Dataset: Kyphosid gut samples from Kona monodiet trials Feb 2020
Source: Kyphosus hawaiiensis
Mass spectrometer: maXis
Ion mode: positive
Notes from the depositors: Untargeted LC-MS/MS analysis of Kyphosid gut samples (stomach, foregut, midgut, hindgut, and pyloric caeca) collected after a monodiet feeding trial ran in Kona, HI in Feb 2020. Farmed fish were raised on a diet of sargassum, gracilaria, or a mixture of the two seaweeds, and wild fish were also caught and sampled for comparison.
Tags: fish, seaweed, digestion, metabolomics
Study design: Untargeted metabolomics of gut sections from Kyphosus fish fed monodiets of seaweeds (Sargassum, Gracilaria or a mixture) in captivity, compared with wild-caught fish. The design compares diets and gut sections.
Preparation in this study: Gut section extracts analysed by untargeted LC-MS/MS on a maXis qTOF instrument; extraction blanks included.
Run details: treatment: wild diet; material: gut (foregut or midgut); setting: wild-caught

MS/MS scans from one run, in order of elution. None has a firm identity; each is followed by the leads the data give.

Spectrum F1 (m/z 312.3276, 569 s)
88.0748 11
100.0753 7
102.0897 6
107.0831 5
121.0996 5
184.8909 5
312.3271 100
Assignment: The ion is C20H42NO+. This scan alone may not settle the call.

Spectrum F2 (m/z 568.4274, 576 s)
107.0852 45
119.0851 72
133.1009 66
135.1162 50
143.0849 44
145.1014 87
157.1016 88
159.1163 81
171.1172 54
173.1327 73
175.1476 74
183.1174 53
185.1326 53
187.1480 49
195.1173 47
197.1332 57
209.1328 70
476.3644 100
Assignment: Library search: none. Tentative formulas, best first: C38H54N3O+ 0.36. Fragments with one fitting formula: 173.1327 C13H17+, 171.1172 C13H15+, 159.1163 C12H15+, 157.1016 C12H13+, 145.1014 C11H13+, 143.0849 C11H11+, 135.1162 C10H15+, 133.1009 C10H13+, 119.0851 C9H11+, 107.0852 C8H11+.

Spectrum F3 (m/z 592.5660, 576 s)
121.1011 4 C9H13+
184.8892 5
278.2850 5 C19H36N+
290.2851 100 C20H36N+
291.2923 18
292.2900 5
308.2943 44 C20H38NO+
309.2993 9
310.3110 8 C20H40NO+
312.3271 7 C20H42NO+
326.3064 37 C20H40NO2+
589.4103 6
592.5731 4
Assignment: A weak lead: Cer 38:2;O2, C38H73NO3, [M+H]+.

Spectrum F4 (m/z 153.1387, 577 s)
96.0815 11 C6H10N+ (C3H7N lost)
110.0342 5
111.0902 6
112.0985 5
125.1073 14 C7H13N2+ (C2H4 lost)
153.1387 100 C9H17N2+ precursor
Assignment: The ion is C9H17N2+. Likely class: Azepanes. This scan alone may not settle the call.

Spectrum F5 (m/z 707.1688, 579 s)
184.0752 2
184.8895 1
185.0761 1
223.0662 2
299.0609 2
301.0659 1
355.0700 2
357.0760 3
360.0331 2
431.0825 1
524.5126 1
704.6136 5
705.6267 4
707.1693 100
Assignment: Reads as siloxane background ion. This scan alone may not settle the call.

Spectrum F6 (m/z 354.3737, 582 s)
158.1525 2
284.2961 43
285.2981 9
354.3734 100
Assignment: The ion is C23H48NO+. This scan alone may not settle the call.

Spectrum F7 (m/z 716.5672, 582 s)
224.2380 15 C15H30N+
236.2377 100 C16H30N+
237.2415 18
252.2684 5 C17H34N+
254.2492 9
264.2688 24 C18H34N+
265.2724 5
282.2795 4 C18H36NO+
506.4922 10 C33H64NO2+
507.4971 4
518.4925 35 C34H64NO2+
519.4951 14
520.5074 10 C34H66NO2+
536.5048 21 C34H66NO3+
537.5072 9
698.5535 9 C40H76NO8+ (H2O lost)
699.5595 4
Assignment: Likely formula C40H77NO9 ([M+H]+, ion C40H78NO9+). Likely class: Sphingolipids.

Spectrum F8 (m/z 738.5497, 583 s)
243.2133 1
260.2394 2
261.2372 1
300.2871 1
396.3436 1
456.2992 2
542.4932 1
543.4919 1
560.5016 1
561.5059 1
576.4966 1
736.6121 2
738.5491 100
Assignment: Best ion formula, uncertain: C40H77NNaO9+. This scan alone may not settle the call.
